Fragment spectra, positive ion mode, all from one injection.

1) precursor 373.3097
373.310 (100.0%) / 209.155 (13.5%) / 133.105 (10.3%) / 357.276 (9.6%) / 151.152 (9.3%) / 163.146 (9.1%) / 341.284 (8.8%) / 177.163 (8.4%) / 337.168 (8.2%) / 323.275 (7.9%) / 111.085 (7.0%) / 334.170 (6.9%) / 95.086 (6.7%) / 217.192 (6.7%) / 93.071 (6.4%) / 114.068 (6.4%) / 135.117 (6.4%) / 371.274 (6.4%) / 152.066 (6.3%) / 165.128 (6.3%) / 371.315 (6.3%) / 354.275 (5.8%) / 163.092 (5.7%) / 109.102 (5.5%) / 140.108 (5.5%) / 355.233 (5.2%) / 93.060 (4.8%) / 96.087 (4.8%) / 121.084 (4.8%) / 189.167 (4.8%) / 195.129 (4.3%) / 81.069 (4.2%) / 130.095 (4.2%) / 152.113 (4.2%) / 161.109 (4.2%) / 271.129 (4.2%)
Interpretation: Ion formula probably C25H41O2+. tR 9.6 min.

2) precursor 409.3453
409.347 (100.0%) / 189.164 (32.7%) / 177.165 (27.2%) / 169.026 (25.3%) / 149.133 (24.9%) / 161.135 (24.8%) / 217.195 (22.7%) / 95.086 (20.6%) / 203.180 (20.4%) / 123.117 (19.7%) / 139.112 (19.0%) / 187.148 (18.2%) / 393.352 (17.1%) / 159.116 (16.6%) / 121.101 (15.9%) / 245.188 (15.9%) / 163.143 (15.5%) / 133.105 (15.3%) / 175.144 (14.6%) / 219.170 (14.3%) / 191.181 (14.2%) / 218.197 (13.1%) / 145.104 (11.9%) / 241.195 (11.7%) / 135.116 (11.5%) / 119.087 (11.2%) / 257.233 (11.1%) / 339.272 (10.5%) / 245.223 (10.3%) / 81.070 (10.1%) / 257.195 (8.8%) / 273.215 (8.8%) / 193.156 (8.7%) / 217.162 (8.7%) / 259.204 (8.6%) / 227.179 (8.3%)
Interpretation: Ion formula probably C29H45O+. This scan alone may not settle the call. tR 9.7 min.

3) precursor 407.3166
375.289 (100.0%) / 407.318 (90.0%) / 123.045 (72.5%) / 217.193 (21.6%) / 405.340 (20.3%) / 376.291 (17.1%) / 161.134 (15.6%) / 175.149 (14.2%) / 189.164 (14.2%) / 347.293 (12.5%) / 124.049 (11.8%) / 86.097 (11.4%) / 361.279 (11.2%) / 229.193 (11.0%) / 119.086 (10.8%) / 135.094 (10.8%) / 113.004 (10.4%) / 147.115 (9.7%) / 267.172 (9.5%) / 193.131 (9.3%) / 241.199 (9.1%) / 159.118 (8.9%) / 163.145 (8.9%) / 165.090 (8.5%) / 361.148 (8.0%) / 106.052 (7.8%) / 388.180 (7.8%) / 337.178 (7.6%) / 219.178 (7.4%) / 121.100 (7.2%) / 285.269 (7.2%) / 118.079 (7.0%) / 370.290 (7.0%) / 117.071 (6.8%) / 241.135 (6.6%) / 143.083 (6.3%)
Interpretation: Small ions: 119.086 C9H11+, 86.097 C5H12N+. tR 9.9 min.

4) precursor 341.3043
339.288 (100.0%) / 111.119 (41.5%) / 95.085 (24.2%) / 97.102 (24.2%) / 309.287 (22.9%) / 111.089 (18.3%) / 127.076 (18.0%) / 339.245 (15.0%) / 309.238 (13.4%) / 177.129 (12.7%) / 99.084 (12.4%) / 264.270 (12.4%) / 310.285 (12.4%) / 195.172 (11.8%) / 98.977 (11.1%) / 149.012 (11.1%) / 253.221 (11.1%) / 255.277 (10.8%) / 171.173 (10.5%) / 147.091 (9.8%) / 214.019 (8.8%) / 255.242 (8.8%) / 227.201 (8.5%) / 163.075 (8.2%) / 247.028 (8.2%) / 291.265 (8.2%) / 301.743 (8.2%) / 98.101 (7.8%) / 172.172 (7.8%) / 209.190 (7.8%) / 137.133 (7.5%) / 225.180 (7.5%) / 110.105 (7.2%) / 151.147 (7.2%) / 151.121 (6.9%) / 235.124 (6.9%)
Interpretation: Ion formula probably C21H41O3+. tR 9.9 min.

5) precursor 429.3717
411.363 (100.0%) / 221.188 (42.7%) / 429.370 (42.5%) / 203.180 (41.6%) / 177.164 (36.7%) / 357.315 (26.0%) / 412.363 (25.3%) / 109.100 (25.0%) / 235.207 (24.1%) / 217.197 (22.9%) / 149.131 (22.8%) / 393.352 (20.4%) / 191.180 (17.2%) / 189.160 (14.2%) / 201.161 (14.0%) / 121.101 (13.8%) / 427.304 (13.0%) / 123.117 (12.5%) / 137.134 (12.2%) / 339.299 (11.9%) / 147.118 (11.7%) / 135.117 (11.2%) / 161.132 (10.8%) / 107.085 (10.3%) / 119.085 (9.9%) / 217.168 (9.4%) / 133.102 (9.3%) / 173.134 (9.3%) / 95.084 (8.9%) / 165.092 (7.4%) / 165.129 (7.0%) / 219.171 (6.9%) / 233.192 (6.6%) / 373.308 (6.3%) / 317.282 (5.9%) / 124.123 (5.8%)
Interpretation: Composition C29H49O2+; not identified further. This scan alone may not settle the call. tR 9.5 min.
Peak assignments: 107.085 = C8H11+; 109.100 = C8H13+; 119.085 = C9H11+; 121.101 = C9H13+; 123.117 = C9H15+; 133.102 = C10H13+; 135.117 = C10H15+; 161.132 = C12H17+; 165.092 = C10H13O2+; 177.164 = C13H21+; 191.180 = C14H23+; 203.180 = C15H23+; 357.315 = C25H41O+ loss of C4H8O; 393.352 = C29H45+ loss of 2 H2O; 411.363 = C29H47O+ loss of H2O; 429.370 = precursor

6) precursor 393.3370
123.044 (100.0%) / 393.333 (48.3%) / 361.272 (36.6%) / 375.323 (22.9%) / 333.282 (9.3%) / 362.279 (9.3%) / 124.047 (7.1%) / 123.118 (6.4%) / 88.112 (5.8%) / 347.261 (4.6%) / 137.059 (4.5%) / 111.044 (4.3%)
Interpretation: Small ions: 123.044 C7H7O2+, 88.112 C5H14N+. tR 9.4 min.

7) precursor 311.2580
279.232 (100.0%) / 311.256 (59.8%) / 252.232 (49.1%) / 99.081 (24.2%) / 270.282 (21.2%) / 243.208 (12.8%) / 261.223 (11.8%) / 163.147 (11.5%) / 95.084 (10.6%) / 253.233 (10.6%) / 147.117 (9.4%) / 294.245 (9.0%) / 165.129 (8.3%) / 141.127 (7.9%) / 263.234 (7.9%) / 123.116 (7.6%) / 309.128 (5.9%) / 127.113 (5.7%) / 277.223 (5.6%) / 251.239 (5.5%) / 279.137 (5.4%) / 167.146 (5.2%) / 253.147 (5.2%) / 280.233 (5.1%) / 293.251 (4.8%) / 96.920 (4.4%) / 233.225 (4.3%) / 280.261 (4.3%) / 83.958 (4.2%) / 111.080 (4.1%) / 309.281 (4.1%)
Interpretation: Mass differences fit CH4O to 279.232. Small ions: 99.081 C6H11O+. tR 9.5 min.

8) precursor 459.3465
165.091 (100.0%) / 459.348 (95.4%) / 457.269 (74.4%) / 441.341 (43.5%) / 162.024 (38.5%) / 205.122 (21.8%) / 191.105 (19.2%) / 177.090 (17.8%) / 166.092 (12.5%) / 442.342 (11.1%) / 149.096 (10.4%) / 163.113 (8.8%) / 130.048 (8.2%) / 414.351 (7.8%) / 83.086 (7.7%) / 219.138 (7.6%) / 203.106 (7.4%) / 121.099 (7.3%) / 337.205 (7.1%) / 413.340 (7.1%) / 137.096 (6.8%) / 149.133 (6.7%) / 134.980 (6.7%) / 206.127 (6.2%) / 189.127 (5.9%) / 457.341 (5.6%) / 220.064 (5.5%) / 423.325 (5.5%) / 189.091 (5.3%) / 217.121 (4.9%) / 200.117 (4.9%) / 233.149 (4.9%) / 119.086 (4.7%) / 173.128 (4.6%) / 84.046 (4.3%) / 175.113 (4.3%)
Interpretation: Likely formula C29H46O4 ([M+H]+, ion C29H47O4+). tR 9.5 min.

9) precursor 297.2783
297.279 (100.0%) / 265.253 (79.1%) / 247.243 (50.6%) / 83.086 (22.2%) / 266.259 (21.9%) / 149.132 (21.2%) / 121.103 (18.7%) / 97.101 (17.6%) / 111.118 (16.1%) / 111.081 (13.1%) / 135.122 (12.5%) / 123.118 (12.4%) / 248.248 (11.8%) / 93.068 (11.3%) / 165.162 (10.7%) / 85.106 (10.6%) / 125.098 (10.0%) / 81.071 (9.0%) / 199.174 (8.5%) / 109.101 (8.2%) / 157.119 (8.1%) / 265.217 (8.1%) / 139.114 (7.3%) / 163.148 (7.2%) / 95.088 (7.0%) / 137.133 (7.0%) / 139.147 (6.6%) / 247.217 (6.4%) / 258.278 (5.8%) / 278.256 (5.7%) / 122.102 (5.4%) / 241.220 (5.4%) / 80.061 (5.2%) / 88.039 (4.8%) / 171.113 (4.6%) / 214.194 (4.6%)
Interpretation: Likely formula C19H36O2 ([M+H]+, ion C19H37O2+). Class: Fatty Acyls. This scan alone may not settle the call. tR 9.6 min.
Peak assignments: 81.071 = C6H9+; 83.086 = C6H11+; 97.101 = C7H13+; 109.101 = C8H13+; 111.081 = C7H11O+; 111.118 = C8H15+; 123.118 = C9H15+; 137.133 = C10H17+; 139.147 = C10H19+; 149.132 = C11H17+; 163.148 = C12H19+; 265.253 = C18H33O+ loss of CH4O; 297.279 = precursor

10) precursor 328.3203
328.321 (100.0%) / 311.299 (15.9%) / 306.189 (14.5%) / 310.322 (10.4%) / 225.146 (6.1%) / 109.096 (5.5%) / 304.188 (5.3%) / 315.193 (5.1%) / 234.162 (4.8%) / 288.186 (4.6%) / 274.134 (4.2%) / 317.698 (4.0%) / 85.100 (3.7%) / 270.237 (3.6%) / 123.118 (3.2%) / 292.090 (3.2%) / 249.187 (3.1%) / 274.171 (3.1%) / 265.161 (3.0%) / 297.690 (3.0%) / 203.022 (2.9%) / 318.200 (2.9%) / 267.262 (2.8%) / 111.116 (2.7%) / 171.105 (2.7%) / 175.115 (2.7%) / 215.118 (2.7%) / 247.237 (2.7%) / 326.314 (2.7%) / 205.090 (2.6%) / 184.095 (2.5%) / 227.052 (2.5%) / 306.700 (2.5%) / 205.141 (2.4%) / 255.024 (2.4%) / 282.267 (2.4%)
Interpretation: Ion formula probably C20H42NO2+. tR 9.7 min.

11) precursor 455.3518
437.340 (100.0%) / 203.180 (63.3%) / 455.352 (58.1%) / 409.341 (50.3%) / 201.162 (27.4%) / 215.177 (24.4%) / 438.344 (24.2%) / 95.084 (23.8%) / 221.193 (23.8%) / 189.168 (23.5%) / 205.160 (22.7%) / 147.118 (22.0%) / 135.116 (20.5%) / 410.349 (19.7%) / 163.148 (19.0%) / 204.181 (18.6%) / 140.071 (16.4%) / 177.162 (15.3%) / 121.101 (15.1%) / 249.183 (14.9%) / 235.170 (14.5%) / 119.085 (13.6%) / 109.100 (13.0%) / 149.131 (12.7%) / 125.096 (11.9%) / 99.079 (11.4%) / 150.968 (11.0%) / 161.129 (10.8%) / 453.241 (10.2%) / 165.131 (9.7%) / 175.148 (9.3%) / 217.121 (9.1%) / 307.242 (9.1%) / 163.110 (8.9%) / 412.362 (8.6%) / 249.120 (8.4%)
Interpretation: Composition C30H47O3+; not identified further. tR 9.7 min.

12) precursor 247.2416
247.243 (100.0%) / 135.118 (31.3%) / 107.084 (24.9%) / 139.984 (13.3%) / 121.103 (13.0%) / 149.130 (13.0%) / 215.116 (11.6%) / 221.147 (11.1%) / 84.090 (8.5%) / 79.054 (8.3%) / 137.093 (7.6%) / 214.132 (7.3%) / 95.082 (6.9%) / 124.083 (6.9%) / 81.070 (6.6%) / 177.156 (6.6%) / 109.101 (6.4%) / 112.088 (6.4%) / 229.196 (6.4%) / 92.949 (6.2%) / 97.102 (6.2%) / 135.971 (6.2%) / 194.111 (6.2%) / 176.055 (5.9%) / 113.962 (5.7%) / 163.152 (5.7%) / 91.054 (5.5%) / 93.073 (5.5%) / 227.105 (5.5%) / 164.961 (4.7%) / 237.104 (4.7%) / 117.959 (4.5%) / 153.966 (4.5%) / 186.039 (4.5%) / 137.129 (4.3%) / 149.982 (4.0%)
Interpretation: Composition C18H31+; not identified further. tR 9.6 min.

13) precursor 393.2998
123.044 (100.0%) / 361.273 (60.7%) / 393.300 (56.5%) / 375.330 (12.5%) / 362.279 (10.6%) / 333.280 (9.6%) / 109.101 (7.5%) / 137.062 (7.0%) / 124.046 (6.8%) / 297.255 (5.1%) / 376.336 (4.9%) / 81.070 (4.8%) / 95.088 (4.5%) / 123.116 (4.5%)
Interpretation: Likely formula C24H40O4 ([M+H]+, ion C24H41O4+). tR 9.4 min.
Peak assignments: 81.070 = C6H9+; 109.101 = C8H13+; 123.044 = C7H7O2+; 123.116 = C9H15+; 333.280 = C22H37O2+ loss of C2H4O2; 361.273 = C23H37O3+ loss of CH4O; 393.300 = precursor
Structure candidates for C24H40O4 [M+H]+, most likely first: COC(=O)CCCCCCCCCCCCCCCCc1cc(O)cc(O)c1 (in silico) 0.13; something else 0.87

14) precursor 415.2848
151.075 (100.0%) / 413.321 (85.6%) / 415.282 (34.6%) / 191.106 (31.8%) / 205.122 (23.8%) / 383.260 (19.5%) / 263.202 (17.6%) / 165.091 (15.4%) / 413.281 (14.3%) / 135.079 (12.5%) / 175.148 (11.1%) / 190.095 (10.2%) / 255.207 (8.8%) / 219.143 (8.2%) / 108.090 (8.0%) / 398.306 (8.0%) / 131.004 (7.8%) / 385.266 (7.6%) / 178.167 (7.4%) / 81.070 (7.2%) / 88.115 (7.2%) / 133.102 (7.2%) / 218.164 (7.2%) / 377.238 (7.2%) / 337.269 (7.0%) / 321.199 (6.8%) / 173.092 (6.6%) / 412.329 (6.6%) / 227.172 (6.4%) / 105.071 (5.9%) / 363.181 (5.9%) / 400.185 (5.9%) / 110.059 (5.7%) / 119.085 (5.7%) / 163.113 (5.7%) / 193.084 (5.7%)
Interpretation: Ion formula probably C26H39O4+. tR 9.4 min.
Peak assignments: 81.070 = C6H9+; 119.085 = C9H11+; 133.102 = C10H13+; 151.075 = C9H11O2+; 165.091 = C10H13O2+; 175.148 = C13H19+; 191.106 = C12H15O2+; 205.122 = C13H17O2+; 415.282 = precursor

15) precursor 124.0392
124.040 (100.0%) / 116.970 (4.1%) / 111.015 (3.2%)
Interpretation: Composition C6H6NO2+; not identified further. This scan alone may not settle the call. tR 9.7 min.

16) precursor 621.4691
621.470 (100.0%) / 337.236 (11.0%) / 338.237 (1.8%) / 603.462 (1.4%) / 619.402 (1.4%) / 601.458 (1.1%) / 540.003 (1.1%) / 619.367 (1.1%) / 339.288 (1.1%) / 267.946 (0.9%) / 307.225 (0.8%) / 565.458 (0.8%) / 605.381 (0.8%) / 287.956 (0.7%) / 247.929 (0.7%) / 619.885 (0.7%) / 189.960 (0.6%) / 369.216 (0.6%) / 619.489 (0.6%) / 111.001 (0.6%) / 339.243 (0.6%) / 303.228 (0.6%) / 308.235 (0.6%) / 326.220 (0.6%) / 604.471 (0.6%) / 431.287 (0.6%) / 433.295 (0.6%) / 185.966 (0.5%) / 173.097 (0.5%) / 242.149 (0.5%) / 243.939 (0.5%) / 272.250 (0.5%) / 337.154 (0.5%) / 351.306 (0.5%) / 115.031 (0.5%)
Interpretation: Ion formula probably C35H66NaO7+. tR 9.7 min.
Peak assignments: 173.097 = C12H13O+; 307.225 = C17H32NaO3+; 337.236 = C18H34NaO4+; 603.462 = C35H64NaO6+ loss of H2O; 621.470 = precursor

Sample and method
Species: Mus musculus
MS platform: Bruker impact HD (Q-TOF)
Time: embryonic day 17.5
Material: cecum
Dataset: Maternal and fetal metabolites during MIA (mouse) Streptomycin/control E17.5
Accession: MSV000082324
